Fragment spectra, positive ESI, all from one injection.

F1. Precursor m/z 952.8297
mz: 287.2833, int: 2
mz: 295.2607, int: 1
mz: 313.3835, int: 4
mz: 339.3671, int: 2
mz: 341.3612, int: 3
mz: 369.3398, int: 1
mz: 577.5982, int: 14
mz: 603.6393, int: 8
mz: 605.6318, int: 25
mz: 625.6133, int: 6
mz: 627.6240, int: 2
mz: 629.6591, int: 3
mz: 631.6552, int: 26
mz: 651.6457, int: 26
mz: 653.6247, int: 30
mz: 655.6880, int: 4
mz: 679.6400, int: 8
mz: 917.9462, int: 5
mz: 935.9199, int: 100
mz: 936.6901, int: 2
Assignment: Ion formula probably C61H110NO6+. This scan alone may not settle the call. RT = 28.2 min

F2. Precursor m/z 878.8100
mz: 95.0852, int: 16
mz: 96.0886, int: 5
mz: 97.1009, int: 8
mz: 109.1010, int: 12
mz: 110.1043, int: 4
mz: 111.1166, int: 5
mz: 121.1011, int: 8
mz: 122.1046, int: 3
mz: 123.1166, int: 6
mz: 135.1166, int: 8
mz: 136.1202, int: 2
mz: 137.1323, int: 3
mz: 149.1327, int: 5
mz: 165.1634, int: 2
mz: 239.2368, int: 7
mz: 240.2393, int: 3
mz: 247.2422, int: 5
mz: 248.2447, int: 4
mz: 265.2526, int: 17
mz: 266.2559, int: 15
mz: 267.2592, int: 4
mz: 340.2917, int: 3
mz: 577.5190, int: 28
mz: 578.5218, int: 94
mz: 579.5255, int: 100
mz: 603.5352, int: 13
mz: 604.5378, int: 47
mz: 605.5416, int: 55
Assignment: Ion formula probably C55H106NO6+. What was isolated is the M+2 isotope of that ion. RT = 28.2 min

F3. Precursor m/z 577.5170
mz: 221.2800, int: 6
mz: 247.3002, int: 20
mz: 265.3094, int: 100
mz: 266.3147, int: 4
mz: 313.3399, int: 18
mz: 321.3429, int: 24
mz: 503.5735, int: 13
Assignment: Ion formula probably C37H69O4+. This scan alone may not settle the call. RT = 28.2 min

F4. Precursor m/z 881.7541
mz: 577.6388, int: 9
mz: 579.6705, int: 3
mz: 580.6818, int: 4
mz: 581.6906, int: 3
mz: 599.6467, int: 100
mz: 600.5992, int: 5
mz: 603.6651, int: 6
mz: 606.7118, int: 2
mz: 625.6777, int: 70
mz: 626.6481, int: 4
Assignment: Ion C55H102NaO6+, likely [M+Na]+ of C55H102O6; structure open. This scan alone may not settle the call. Confidence 0.90. RT = 28.3 min

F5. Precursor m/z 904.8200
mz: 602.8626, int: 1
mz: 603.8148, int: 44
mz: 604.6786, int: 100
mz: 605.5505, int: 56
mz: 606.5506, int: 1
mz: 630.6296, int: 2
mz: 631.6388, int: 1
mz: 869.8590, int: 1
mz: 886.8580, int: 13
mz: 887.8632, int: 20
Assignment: Ion formula probably C57H108NO6+. What was isolated is the M+2 isotope of that ion. RT = 28.3 min

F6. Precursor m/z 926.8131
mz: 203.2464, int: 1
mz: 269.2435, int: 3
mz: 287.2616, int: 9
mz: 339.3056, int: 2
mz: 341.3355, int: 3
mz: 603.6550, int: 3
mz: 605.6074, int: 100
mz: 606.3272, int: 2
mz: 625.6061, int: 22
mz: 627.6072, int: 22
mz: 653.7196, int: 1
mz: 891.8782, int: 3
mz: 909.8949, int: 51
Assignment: Ion formula probably C59H108NO6+. Confidence 0.74. RT = 28.3 min.
Assigned peaks: m/z 627.6072 C43H79O2+

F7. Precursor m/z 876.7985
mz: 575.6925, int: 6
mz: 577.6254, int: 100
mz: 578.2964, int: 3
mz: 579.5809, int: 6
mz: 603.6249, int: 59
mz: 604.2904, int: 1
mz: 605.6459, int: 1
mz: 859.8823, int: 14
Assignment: Ion formula probably C55H106NO6+. RT = 28.4 min.
Assigned peaks: m/z 577.6254 C40H81O+

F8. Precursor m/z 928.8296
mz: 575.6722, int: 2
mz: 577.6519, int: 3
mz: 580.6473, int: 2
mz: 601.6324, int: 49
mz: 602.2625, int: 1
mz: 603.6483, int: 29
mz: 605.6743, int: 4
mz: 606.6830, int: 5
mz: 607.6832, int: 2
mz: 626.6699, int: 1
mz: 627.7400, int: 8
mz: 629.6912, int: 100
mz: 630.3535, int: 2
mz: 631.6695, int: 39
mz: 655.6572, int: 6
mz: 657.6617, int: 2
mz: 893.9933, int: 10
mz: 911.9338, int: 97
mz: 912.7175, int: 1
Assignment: Ion formula probably C59H110NO6+. This scan alone may not settle the call. RT = 28.4 min

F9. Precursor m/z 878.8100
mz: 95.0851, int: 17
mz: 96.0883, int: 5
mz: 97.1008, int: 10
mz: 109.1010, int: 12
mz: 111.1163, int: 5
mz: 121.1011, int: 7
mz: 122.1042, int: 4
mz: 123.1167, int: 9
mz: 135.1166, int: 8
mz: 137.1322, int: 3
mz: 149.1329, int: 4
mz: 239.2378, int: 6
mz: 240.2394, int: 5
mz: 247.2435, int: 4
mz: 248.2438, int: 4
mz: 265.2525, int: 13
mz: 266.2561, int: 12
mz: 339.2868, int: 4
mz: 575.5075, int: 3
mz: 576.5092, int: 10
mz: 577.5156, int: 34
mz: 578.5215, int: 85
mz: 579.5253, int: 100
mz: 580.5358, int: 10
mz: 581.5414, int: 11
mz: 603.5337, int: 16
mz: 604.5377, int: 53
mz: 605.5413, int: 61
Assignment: Low-mass fragments fit 135.1166 C10H15+, 123.1167 C9H15+, 121.1011 C9H13+, 109.1010 C8H13+, 97.1008 C7H13+, 95.0851 C7H11+. No confident formula. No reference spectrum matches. RT = 28.4 min

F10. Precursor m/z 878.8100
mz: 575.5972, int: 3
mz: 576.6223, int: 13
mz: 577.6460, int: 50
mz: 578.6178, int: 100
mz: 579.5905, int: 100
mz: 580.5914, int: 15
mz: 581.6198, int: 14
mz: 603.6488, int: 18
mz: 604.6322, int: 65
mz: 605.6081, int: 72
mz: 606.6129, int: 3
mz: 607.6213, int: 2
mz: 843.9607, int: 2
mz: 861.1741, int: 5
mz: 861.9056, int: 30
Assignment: Ion formula probably C55H106NO6+. What was isolated is the M+2 isotope of that ion. RT = 28.4 min

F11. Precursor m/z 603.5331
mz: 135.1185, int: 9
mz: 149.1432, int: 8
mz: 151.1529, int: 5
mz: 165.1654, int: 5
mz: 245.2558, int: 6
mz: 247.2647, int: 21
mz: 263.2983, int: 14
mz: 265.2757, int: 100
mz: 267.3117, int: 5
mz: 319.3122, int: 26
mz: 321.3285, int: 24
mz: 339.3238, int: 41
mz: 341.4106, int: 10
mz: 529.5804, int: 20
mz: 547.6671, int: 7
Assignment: The ion is C39H71O4+. This scan alone may not settle the call. RT = 28.4 min

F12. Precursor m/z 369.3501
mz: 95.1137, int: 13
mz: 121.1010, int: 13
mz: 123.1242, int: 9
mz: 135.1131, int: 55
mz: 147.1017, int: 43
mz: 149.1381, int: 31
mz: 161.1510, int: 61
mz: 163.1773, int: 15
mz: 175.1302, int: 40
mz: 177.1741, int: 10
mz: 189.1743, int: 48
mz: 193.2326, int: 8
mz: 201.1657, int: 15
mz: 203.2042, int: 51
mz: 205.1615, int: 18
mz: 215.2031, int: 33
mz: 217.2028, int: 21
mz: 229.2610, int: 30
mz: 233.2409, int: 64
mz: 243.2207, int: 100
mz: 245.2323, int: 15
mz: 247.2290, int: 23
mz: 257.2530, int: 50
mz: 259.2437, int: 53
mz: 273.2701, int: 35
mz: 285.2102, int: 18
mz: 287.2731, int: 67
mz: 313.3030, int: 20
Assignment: Ion formula probably C27H45+. This scan alone may not settle the call. Much of the strong signal is not assigned to this ion. RT = 28.4 min

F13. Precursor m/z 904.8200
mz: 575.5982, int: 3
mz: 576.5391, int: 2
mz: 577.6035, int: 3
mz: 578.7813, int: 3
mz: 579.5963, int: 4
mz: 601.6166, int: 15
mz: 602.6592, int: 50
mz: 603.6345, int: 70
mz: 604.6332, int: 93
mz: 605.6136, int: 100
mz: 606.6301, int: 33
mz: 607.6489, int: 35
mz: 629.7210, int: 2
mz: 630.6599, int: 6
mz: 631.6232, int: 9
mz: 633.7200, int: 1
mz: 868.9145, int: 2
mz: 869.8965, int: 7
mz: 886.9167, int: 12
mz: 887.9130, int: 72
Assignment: The ion is C57H108NO6+. What was isolated is the M+2 isotope of that ion. RT = 28.4 min

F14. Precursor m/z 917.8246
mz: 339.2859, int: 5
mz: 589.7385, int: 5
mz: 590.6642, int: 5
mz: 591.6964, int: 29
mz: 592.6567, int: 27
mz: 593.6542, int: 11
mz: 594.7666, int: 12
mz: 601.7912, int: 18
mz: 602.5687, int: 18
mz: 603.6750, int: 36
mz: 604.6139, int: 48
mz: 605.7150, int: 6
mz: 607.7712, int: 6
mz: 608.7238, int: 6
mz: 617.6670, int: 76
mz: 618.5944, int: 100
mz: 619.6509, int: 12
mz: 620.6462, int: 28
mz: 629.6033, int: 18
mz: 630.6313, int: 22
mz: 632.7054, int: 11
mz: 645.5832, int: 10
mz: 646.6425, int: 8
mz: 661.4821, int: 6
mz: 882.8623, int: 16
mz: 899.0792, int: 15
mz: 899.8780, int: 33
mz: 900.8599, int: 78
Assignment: Ion formula probably C57H109N2O6+. This ion alone may not settle the call. RT = 28.5 min

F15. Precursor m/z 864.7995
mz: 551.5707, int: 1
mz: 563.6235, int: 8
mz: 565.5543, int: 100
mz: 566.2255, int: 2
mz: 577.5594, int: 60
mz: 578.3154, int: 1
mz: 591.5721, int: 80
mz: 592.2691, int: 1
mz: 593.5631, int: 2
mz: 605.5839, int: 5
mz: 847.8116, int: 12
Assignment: Ion formula probably C54H106NO6+. RT = 28.5 min.
Assigned peaks: m/z 605.5839 C40H77O3+ | m/z 591.5721 C39H75O3+ | m/z 565.5543 C37H73O3+

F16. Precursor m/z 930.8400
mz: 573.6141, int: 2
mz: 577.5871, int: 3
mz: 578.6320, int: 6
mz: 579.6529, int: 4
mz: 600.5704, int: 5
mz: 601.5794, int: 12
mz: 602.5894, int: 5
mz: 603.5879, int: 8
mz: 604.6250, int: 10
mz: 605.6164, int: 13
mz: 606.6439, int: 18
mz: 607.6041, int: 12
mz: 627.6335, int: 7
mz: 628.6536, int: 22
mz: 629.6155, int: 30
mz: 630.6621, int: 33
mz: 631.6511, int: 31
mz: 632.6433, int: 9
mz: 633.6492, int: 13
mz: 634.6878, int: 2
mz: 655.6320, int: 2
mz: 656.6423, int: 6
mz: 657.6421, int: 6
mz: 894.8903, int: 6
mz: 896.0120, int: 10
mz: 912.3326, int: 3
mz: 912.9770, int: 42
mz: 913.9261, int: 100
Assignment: Ion formula probably C59H110NO6+. What was isolated is the M+2 isotope of that ion. RT = 28.5 min

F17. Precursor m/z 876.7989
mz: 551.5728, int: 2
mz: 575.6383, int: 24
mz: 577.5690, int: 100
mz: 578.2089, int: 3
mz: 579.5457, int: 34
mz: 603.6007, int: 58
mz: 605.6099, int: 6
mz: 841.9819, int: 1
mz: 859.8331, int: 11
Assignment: Ion formula probably C55H106NO6+. RT = 28.5 min

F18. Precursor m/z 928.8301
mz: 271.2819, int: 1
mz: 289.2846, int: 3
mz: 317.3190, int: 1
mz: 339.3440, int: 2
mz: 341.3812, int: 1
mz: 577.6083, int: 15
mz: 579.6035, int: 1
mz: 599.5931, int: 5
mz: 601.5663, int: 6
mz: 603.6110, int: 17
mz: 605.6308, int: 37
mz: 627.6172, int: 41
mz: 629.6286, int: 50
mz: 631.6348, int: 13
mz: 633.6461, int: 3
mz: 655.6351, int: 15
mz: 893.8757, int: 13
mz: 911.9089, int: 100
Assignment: Ion formula probably C59H110NO6+. This scan alone may not settle the call. RT = 28.6 min

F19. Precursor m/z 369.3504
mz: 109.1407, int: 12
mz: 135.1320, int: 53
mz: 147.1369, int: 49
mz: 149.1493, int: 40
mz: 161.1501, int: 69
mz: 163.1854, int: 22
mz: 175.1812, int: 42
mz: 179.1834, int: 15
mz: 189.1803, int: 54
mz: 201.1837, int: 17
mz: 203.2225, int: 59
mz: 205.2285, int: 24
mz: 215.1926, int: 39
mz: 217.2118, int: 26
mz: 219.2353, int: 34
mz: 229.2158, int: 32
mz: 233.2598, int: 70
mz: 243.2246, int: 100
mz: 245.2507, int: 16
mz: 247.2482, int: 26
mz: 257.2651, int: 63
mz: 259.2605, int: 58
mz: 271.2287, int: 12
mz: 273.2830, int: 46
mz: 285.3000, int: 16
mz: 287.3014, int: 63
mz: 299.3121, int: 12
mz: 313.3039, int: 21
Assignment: The ion is C27H45+. This scan alone may not settle the call. Much of the strong signal is not assigned to this ion. RT = 28.6 min

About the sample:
Mass spectrometer: LTQ Velos ETD
Preparation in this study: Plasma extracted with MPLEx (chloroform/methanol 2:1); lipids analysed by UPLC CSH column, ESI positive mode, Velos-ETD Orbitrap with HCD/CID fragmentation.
Method: LC-MS/MS lipidomics, positive mode
Run type: pooled QC
Dataset: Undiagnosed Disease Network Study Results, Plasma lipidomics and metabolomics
